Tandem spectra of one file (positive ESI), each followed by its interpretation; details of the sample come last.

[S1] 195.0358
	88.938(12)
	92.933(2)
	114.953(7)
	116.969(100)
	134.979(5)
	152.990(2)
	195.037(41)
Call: Reads as inorganic or metal-containing ion. Estimated probability 0.80. Elutes at 1.1 min.

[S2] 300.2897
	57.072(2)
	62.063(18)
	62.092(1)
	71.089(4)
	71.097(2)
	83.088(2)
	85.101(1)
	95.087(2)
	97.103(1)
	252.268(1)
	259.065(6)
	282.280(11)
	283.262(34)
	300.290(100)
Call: Tentative composition C18H38NO2+. This scan alone may not settle the call. Elutes at 2.4 min.

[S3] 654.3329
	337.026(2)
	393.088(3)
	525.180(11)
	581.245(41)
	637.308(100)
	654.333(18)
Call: Tentatively CC(C)(C)c1ccc(OP2(=O)OCC3(CO2)COP(=O)(Oc2ccc(C(C)(C)C)cc2C(C)(C)C)OC3)c(C(C)(C)C)c1 (C33H50O8P2, [M+NH4]+). Estimated probability 0.63. Elutes at 2.8 min.
Ranked candidates for C33H50O8P2 [M+NH4]+: 0.63 CC(C)(C)c1ccc(OP2(=O)OCC3(CO2)COP(=O)(Oc2ccc(C(C)(C)C)cc2C(C)(C)C)OC3)c(C(C)(C)C)c1 | 0.37 something else
Peak formulas, by exact mass: 525.180 = C25H35O8P2+ (C8H19N lost) | 581.245 = C29H43O8P2+ (C4H11N lost) | 637.308 = C33H51O8P2+ (NH3 lost) | 654.333 = C33H54NO8P2+ (precursor)

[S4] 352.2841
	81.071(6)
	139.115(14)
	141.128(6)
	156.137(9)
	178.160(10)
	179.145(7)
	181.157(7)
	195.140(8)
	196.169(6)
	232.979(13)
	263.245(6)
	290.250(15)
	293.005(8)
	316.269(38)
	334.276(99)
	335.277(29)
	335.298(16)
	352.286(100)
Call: Ion C21H38NO3+, likely [M+H]+ of C21H37NO3; structure open. Estimated probability 0.76. Elutes at 1.2 min.
Peak formulas, by exact mass: 81.071 = C6H9+ | 141.128 = C9H17O+ | 178.160 = C12H20N+ (C9H18O3 lost) | 290.250 = C19H32NO+ (C2H6O2 lost) | 334.276 = C21H36NO2+ (H2O lost) | 352.286 = C21H38NO3+ (precursor)

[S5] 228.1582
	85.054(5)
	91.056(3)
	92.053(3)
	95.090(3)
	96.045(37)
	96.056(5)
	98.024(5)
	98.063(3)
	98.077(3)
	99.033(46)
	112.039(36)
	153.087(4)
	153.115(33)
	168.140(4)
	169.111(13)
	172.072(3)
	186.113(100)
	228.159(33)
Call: Small ions: 112.039 C5H6NO2+. Elutes at 0.8 min.

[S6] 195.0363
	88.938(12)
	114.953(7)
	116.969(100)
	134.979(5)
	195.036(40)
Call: Reads as inorganic or metal-containing ion. Estimated probability 0.80. Elutes at 1.3 min.

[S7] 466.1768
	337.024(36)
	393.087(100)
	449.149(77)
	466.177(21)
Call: Tentative formulas, best first: C28H24N3O4+ 0.76. The first would be C28H23N3O4 as [M+H]+. Assuming C28H24N3O4+: main product ions: 449.149 C28H21N2O4+, 393.087 C24H13N2O4+. Elutes at 0.6 min.

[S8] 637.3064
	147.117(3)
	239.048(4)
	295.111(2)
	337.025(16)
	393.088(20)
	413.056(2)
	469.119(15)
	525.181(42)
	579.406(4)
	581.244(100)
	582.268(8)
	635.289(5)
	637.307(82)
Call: Tentative composition C33H51O8P2+. Another ion of the same compound would help confirm this. Estimated probability 0.76. Elutes at 2.6 min.
Peak formulas, by exact mass: 393.088 = C15H23O8P2+ | 469.119 = C21H27O8P2+ (C12H24 lost) | 525.181 = C25H35O8P2+ (C8H16 lost) | 581.244 = C29H43O8P2+ (C4H8 lost) | 637.307 = C33H51O8P2+ (precursor)

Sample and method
Source given for the study: Homo sapiens/Rattus norvegicus
Method: QTOF positive mode
Project: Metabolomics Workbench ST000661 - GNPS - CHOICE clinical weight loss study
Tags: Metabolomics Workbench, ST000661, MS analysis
